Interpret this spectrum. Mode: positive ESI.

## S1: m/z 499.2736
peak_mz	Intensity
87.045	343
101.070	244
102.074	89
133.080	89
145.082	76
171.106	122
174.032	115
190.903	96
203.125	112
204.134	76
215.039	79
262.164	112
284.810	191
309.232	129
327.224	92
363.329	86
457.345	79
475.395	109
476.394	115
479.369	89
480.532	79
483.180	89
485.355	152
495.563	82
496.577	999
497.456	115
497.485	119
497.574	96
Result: Fragments with one fitting formula: 101.070 C4H9N2O+, 87.045 C4H7O2+. RT = 536 s

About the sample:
Instrument: maXis
Study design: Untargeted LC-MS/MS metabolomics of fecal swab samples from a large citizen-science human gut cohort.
Run type: blank
Study: AmericanGut3K dataset
Repository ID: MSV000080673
